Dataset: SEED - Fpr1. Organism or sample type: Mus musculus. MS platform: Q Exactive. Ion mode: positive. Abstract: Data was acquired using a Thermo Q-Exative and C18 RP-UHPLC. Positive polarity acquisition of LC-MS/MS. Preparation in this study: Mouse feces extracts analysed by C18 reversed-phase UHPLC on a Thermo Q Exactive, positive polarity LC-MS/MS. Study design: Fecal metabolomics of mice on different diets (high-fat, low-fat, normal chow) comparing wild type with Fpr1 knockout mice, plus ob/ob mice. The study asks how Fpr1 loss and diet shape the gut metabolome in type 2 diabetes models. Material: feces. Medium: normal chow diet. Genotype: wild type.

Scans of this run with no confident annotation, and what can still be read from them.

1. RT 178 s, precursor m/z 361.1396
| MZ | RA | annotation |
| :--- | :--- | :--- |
| 70.0655 | 134 | C4H8N+ |
| 72.0810 | 47 | C4H10N+ |
| 84.0810 | 183 | C5H10N+ |
| 86.0966 | 142 | C5H12N+ |
| 103.0538 | 48 | C8H7+ |
| 107.0491 | 61 | C7H7O+ |
| 116.0705 | 72 | C5H10NO2+ |
| 131.0494 | 119 | C9H7O+ |
| 212.1069 | 265 | C14H14NO+ |
| 256.0968 | 543 | C15H14NO3+ |
| 258.1132 | 351 | C15H16NO3+ |
| 283.1070 | 298 | C16H15N2O3+ |
| 284.0911 | 1000 | C16H14NO4+ |
| 285.0943 | 67 |  |
| 298.1062 | 263 | C17H16NO4+ |
| 301.1175 | 461 | C16H17N2O4+ |
| 308.0908 | 440 | C18H14NO4+ |
| 326.1023 | 834 | C18H16NO5+ |
-> Ion formula probably C18H21N2O6+. A better scan would help confirm this. (p = 0.77)

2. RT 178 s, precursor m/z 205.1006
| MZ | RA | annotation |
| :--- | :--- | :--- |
| 72.0445 | 92 | C3H6NO+ |
| 81.0700 | 91 | C6H9+ |
| 107.0854 | 314 | C8H11+ |
| 113.9635 | 105 |  |
| 119.0857 | 458 |  |
| 120.0889 | 522 |  |
| 128.0706 | 1000 | C6H10NO2+ |
| 128.9510 | 116 |  |
| 139.9817 | 218 |  |
| 140.9821 | 95 |  |
| 141.9782 | 201 |  |
| 145.0650 | 109 |  |
| 145.1012 | 96 |  |
| 149.0737 | 282 | C5H13N2OS+ |
| 159.1165 | 283 |  |
| 160.1204 | 966 |  |
| 163.9401 | 250 |  |
| 205.1001 | 225 | precursor |
-> Ion formula probably C8H17N2O2S+. A better scan would help confirm this. (p = 0.73)

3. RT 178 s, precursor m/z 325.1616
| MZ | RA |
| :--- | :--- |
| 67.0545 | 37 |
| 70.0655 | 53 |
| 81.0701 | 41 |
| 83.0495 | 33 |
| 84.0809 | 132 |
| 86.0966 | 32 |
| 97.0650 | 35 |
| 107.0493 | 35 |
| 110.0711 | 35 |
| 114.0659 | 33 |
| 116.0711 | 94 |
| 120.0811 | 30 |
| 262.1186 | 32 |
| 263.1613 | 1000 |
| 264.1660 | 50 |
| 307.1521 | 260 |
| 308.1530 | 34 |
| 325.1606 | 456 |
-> Precursor loses H2O to 307.1521. Fragments with one fitting formula: 116.0711 C5H10NO2+, 84.0809 C5H10N+, 70.0655 C4H8N+. Tentative formulas, best first: C12H25N2O8+ (68% of fragment height).

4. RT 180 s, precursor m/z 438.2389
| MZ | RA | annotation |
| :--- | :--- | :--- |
| 70.0655 | 65 | C4H8N+ |
| 72.0811 | 492 | C4H10N+ |
| 84.0809 | 68 | C5H10N+ |
| 86.0965 | 27 |  |
| 147.0441 | 368 | C9H7O2+ |
| 201.0546 | 1000 | C12H9O3+ |
| 204.1021 | 427 | C12H14NO2+ |
| 221.1294 | 45 | C12H17N2O2+ |
| 256.0605 | 646 | C14H10NO4+ |
| 275.1748 | 92 | C16H23N2O2+ |
| 291.0650 | 118 |  |
| 292.2016 | 297 | C16H26N3O2+ |
| 293.2050 | 27 |  |
| 298.1070 | 210 | C17H16NO4+ |
| 315.1329 | 45 | C17H19N2O4+ |
| 323.0912 | 508 |  |
| 422.1602 | 386 |  |
| 438.2397 | 173 | precursor |
-> Likely Dicoumaroyl Spermidine, O=C(C=Cc1ccc(O)cc1)NCCCCNCCCNC(=O)C=Cc1ccc(O)cc1 or a close isomer (C25H31N3O4, [M+H]+). A better scan would help confirm this. (p = 0.73).
Chance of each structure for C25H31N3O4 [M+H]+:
Dicoumaroyl Spermidine, O=C(C=Cc1ccc(O)cc1)NCCCCNCCCNC(=O)C=Cc1ccc(O)cc1: 34%
O=C1CC(c2ccc(O)cc2)NCCCN(C(=O)C=Cc2ccc(O)cc2)CCCCN1: 8%
not listed: 58%

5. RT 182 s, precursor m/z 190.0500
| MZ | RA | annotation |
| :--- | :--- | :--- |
| 105.9629 | 38 |  |
| 116.9663 | 73 |  |
| 121.9660 | 28 |  |
| 139.9821 | 139 |  |
| 162.0551 | 1000 | C9H8NO2+ |
| 163.0587 | 65 |  |
| 166.9800 | 32 |  |
| 167.9770 | 213 |  |
| 172.0391 | 105 | C10H6NO2+ |
| 190.0499 | 774 | precursor |
-> Likely Kynurenic acid, O=C(O)c1cc(=O)c2ccccc2[nH]1 or a close isomer (C10H7NO3, [M+H]+). Class: Quinolines and derivatives. (p = 0.77).
Chance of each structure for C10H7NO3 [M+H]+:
Kynurenic acid, O=C(O)c1cc(=O)c2ccccc2[nH]1: 22%
not listed: 78%

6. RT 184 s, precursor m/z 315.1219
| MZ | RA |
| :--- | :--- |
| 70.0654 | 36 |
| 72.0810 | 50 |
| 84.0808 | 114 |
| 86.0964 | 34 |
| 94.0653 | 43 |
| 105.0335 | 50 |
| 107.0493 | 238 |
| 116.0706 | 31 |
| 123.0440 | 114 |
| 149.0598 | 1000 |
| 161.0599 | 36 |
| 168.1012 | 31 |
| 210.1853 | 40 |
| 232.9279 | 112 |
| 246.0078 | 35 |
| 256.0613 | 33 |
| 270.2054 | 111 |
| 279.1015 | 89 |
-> Fragments with one fitting formula: 123.0440 C7H7O2+, 107.0493 C7H7O+, 84.0808 C5H10N+.

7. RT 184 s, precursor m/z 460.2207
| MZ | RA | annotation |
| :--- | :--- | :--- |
| 60.0447 | 23 | C2H6NO+ |
| 70.0654 | 124 | C4H8N+ |
| 72.0812 | 137 | C4H10N+ |
| 84.0444 | 13 | C4H6NO+ |
| 84.0809 | 90 | C5H10N+ |
| 86.0963 | 83 | C5H12N+ |
| 89.0597 | 59 |  |
| 89.1072 | 26 | C4H13N2+ |
| 110.0713 | 15 | C5H8N3+ |
| 116.0704 | 25 | C5H10NO2+ |
| 120.0804 | 26 | C8H10N+ |
| 133.0858 | 25 |  |
| 137.0595 | 15 | C8H9O2+ |
| 156.0766 | 16 | C6H10N3O2+ |
| 180.1022 | 23 | C10H14NO2+ |
| 400.1384 | 14 |  |
| 405.8928 | 13 |  |
| 460.2203 | 1000 | precursor |
-> Tentatively Dicoumaroyl Spermidine, O=C(C=Cc1ccc(O)cc1)NCCCCNCCCNC(=O)C=Cc1ccc(O)cc1 or a related isomer (C25H31N3O4, [M+Na]+). This ion alone may not settle the call. (p = 0.54)

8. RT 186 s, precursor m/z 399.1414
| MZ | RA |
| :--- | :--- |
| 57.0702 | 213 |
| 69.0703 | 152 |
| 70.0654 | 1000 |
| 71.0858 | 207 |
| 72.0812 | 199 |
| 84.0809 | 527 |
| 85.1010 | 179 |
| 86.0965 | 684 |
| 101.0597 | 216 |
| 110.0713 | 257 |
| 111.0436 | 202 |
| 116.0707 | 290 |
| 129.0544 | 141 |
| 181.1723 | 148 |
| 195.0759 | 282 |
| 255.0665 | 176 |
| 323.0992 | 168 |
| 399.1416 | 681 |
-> Fragments with one fitting formula: 129.0544 C6H9O3+, 116.0707 C5H10NO2+, 110.0713 C5H8N3+, 101.0597 C5H9O2+, 86.0965 C5H12N+, 85.1010 C6H13+, 84.0809 C5H10N+, 72.0812 C4H10N+, 71.0858 C5H11+, 70.0654 C4H8N+, 69.0703 C5H9+, 57.0702 C4H9+. Commonly read as 110.0713 (histidine immonium), 86.0965 (leucine or isoleucine immonium), 84.0809 (lysine or pipecolate immonium), though other structures fit.

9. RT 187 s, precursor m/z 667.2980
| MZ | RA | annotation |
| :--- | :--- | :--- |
| 122.0603 | 75 | C7H8NO+ |
| 124.0758 | 31 |  |
| 140.0706 | 321 | C7H10NO2+ |
| 142.0862 | 107 | C7H12NO2+ |
| 148.0758 | 327 | C9H10NO+ |
| 164.0707 | 98 | C9H10NO2+ |
| 182.0812 | 60 | C9H12NO3+ |
| 194.0812 | 33 |  |
| 204.0663 | 57 | C11H10NO3+ |
| 287.1386 | 322 | C16H19N2O3+ |
| 299.1374 | 31 |  |
| 305.1489 | 1000 | C16H21N2O4+ |
| 306.1522 | 31 |  |
| 327.1338 | 265 | C18H19N2O4+ |
| 341.1495 | 128 | C19H21N2O4+ |
| 367.1287 | 92 | C20H19N2O5+ |
| 450.2048 | 49 |  |
| 482.2283 | 382 | C26H32N3O6+ |
-> Likely formula C34H42N4O10 ([M+H]+, ion C34H43N4O10+). (p = 0.75).
Chance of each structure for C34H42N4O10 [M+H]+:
COC(=O)C1C(=O)c2c([nH]c(CC3NC(=O)C(C)=C3CCO)c2C)C1c1[nH]c(CC2NC(=O)C(C(O)CO)=C2C)c(C)c1CCC(=O)O (in silico): 7%
Cc1c(C=O)[nH]c(Cc2[nH]c3c(c2C)C(=O)C(C(=O)O)C3c2[nH]c(CC3NC(=O)C(C(O)CO)C3C)c(C)c2CCC(=O)O)c1CCO (in silico): 3%
not listed: 90%

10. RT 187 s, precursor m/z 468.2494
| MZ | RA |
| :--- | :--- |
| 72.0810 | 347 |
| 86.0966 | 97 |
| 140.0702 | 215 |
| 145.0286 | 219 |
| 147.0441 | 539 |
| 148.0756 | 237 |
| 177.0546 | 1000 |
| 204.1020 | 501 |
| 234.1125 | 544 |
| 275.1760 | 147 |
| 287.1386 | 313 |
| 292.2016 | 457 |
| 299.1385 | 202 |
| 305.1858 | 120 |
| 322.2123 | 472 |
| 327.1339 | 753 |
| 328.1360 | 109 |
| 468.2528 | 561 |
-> Fragments with one fitting formula: 86.0966 C5H12N+, 72.0810 C4H10N+. Tentative formulas, best first: C26H34N3O5+ (97% of fragment height). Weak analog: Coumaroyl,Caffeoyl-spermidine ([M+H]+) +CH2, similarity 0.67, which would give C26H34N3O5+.

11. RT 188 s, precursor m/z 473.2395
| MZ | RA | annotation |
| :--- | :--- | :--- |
| 60.0562 | 49 |  |
| 70.0656 | 148 | C4H8N+ |
| 72.0810 | 507 | C4H10N+ |
| 84.0809 | 211 | C5H10N+ |
| 86.0965 | 187 | C5H12N+ |
| 91.0541 | 39 | C7H7+ |
| 97.0762 | 59 | C5H9N2+ |
| 107.0493 | 52 | C7H7O+ |
| 114.1025 | 472 | C5H12N3+ |
| 116.0706 | 66 | C5H10NO2+ |
| 130.0866 | 52 | C6H12NO2+ |
| 131.1294 | 283 | C5H15N4+ |
| 140.0687 | 78 | C5H8N4O+• |
| 255.1004 | 208 |  |
| 297.1116 | 218 | C18H17O4+ |
| 315.1218 | 53 | C18H19O5+ |
| 351.0915 | 50 |  |
| 473.2402 | 1000 | precursor |
-> Likely formula C24H32N4O6 ([M+H]+, ion C24H33N4O6+). A better scan would help confirm this. (p = 0.86)

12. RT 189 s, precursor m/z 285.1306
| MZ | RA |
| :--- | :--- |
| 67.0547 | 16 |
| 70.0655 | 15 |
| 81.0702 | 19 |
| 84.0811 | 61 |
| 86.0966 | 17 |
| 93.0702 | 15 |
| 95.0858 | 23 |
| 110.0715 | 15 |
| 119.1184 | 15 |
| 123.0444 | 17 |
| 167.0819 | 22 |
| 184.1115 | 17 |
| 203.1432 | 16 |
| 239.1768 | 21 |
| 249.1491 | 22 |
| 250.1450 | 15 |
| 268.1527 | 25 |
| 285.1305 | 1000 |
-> Fragments with one fitting formula: 167.0819 C8H11N2O2+, 119.1184 C5H15N2O+, 95.0858 C7H11+, 93.0702 C7H9+, 86.0966 C5H12N+, 84.0811 C5H10N+, 81.0702 C6H9+, 70.0655 C4H8N+, 67.0547 C5H7+. Commonly read as 86.0966 (leucine or isoleucine immonium), 84.0811 (lysine or pipecolate immonium), 70.0655 (proline immonium), though other structures fit.

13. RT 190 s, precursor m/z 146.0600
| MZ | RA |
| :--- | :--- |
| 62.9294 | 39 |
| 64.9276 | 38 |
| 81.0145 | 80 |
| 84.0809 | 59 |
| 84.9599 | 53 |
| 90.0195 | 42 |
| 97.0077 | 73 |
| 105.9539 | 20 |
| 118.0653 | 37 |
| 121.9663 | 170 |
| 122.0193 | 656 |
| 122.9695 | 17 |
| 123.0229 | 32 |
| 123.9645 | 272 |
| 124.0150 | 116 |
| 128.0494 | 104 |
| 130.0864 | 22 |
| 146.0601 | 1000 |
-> Ion formula probably C9H8NO+. Much of the strong signal is not assigned to this ion.

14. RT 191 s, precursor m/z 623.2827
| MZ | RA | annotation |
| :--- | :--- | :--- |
| 74.0603 | 97 | C3H8NO+ |
| 84.0445 | 53 | C4H6NO+ |
| 86.0965 | 77 | C5H12N+ |
| 130.0651 | 60 | C9H8N+ |
| 136.0757 | 821 | C8H10NO+ |
| 146.0600 | 844 | C9H8NO+ |
| 159.0917 | 302 | C10H11N2+ |
| 188.0706 | 1000 | C11H10NO2+ |
| 189.0739 | 46 |  |
| 205.0973 | 411 | C11H13N2O2+ |
| 245.1284 | 137 | C14H17N2O2+ |
| 273.1230 | 716 | C15H17N2O3+ |
| 274.1262 | 72 |  |
| 301.1182 | 159 | C16H17N2O4+ |
| 306.1448 | 127 | C15H20N3O4+ |
| 318.1443 | 96 | C16H20N3O4+ |
| 356.1608 | 82 | C19H22N3O4+ |
| 588.2478 | 44 | C31H34N5O7+ |
-> Ion formula probably C31H39N6O8+. (p = 0.76)

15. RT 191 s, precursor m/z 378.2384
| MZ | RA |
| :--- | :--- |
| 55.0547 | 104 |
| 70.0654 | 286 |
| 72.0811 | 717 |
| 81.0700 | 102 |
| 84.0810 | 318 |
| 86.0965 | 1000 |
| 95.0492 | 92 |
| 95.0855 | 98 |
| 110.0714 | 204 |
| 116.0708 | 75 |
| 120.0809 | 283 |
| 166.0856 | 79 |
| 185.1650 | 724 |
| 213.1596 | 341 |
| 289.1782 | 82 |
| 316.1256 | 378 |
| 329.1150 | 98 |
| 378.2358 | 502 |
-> Fragments with one fitting formula: 120.0809 C8H10N+, 116.0708 C5H10NO2+, 110.0714 C5H8N3+, 95.0855 C7H11+, 95.0492 C6H7O+, 86.0965 C5H12N+, 84.0810 C5H10N+, 81.0700 C6H9+, 72.0811 C4H10N+, 70.0654 C4H8N+, 55.0547 C4H7+. Commonly read as 120.0809 (phenylalanine immonium), 110.0714 (histidine immonium), 86.0965 (leucine or isoleucine immonium), though other structures fit. Tentative formulas, best first: C20H32N3O4+ (90% of fragment height).

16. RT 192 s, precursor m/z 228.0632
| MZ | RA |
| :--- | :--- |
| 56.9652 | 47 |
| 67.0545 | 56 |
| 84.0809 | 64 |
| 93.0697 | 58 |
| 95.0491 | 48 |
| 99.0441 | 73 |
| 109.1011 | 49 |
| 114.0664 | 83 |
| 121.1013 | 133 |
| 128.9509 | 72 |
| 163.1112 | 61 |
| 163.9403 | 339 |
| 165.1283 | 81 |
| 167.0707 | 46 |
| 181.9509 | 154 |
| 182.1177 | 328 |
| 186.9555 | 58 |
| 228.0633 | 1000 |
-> Reads as inorganic or metal-containing ion. A better scan would help confirm this. (p = 0.78)

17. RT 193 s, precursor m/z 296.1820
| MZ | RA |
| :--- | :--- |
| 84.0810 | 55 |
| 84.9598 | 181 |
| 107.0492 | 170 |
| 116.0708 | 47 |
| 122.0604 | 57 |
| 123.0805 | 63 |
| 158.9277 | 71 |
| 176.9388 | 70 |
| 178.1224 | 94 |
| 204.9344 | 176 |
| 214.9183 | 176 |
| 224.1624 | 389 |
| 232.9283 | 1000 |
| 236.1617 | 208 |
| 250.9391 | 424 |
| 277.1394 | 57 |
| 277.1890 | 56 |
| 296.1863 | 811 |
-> Precursor loses C2H4O2 to 236.1617. Fragments with one fitting formula: 84.0810 C5H10N+.

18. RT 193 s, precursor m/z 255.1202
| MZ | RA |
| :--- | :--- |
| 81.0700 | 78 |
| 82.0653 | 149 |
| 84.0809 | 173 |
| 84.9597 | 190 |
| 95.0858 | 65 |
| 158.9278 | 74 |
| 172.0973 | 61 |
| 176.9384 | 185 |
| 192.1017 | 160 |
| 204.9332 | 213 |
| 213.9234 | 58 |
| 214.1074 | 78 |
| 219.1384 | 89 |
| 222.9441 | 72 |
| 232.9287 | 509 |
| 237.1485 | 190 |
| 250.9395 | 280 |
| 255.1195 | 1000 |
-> Fragments with one fitting formula: 95.0858 C7H11+, 84.0809 C5H10N+, 82.0653 C5H8N+, 81.0700 C6H9+. Commonly read as 84.0809 (lysine or pipecolate immonium), though other structures fit.

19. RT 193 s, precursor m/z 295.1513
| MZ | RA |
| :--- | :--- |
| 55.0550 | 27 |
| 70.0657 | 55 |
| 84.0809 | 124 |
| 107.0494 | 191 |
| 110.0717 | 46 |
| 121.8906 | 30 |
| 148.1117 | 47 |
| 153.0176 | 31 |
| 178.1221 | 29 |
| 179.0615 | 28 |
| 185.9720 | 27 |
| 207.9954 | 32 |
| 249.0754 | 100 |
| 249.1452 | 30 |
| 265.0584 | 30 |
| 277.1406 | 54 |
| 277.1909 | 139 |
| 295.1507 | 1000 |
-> Precursor loses H2O to 277.1406, CH2O2 to 249.1452. Fragments with one fitting formula: 148.1117 C10H14N+, 84.0809 C5H10N+, 70.0657 C4H8N+, 55.0550 C4H7+. Commonly read as 84.0809 (lysine or pipecolate immonium), 70.0657 (proline immonium), though other structures fit.

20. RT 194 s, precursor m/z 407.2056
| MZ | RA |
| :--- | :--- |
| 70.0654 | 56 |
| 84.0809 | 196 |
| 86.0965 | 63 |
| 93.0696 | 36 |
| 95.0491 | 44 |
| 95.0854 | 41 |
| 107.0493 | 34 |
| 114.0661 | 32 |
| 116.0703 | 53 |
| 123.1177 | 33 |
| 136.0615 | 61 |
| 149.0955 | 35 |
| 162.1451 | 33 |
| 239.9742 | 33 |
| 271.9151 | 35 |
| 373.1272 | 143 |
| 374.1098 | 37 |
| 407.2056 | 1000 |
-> Fragments with one fitting formula: 116.0703 C5H10NO2+, 114.0661 C4H8N3O+, 107.0493 C7H7O+, 95.0854 C7H11+, 95.0491 C6H7O+, 93.0696 C7H9+, 86.0965 C5H12N+, 84.0809 C5H10N+, 70.0654 C4H8N+. Commonly read as 86.0965 (leucine or isoleucine immonium), 84.0809 (lysine or pipecolate immonium), 70.0654 (proline immonium), though other structures fit.

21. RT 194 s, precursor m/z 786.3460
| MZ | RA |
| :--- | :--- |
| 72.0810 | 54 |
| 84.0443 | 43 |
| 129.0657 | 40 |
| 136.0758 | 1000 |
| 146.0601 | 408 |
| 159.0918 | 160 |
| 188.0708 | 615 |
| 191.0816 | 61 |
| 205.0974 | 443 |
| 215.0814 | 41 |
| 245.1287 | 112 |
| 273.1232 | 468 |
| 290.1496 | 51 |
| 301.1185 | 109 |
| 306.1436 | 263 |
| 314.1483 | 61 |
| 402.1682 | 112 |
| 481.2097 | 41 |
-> Fragments with one fitting formula: 159.0918 C10H11N2+, 136.0758 C8H10NO+, 72.0810 C4H10N+. Commonly read as 159.0918 (tryptophan immonium), 136.0758 (tyrosine immonium), though other structures fit.

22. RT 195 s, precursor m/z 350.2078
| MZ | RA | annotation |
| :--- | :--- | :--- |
| 60.0448 | 39 |  |
| 84.0809 | 1000 | C5H10N+ |
| 85.0844 | 21 |  |
| 86.0965 | 216 | C5H12N+ |
| 137.0713 | 26 |  |
| 148.1126 | 26 |  |
| 167.0343 | 27 |  |
| 176.1078 | 63 | C11H14NO+ |
| 193.1336 | 109 | C11H17N2O+ |
| 204.1036 | 23 |  |
| 221.1297 | 84 |  |
| 259.1811 | 23 |  |
| 276.2075 | 23 |  |
| 286.1912 | 51 | C17H24N3O+ |
| 304.2016 | 538 | C17H26N3O2+ |
| 305.2048 | 68 |  |
| 332.2791 | 24 |  |
| 350.2067 | 200 | precursor |
-> Ion formula probably C18H28N3O4+. (p = 0.77)

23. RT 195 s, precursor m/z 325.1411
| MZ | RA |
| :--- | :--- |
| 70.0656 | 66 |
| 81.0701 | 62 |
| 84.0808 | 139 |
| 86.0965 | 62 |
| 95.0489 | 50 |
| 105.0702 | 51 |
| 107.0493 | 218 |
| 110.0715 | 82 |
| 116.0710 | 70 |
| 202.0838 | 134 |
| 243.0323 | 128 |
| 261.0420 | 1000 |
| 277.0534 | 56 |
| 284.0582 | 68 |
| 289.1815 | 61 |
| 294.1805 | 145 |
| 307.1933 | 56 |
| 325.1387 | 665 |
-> Fragments with one fitting formula: 116.0710 C5H10NO2+, 107.0493 C7H7O+, 105.0702 C8H9+, 95.0489 C6H7O+, 86.0965 C5H12N+, 84.0808 C5H10N+, 81.0701 C6H9+, 70.0656 C4H8N+.

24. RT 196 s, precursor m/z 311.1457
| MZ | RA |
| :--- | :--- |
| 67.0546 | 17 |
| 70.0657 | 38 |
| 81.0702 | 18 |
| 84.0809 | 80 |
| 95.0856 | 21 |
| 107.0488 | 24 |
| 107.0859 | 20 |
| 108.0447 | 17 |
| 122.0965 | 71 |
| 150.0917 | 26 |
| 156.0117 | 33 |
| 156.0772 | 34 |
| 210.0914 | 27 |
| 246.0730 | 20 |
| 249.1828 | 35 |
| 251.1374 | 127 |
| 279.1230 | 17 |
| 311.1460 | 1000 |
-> Fragments with one fitting formula: 108.0447 C6H6NO+, 107.0859 C8H11+, 95.0856 C7H11+, 84.0809 C5H10N+, 81.0702 C6H9+, 70.0657 C4H8N+, 67.0546 C5H7+. Commonly read as 84.0809 (lysine or pipecolate immonium), 70.0657 (proline immonium), though other structures fit.

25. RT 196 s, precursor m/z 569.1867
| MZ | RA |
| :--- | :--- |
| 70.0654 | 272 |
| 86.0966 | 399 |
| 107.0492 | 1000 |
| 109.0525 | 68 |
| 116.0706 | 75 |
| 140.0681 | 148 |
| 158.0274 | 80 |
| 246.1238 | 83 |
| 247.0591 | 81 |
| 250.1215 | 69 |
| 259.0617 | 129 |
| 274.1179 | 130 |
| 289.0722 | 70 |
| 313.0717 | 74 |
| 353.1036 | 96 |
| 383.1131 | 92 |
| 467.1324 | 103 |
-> Fragments with one fitting formula: 116.0706 C5H10NO2+, 107.0492 C7H7O+, 86.0966 C5H12N+, 70.0654 C4H8N+. Commonly read as 86.0966 (leucine or isoleucine immonium), 70.0654 (proline immonium), though other structures fit.
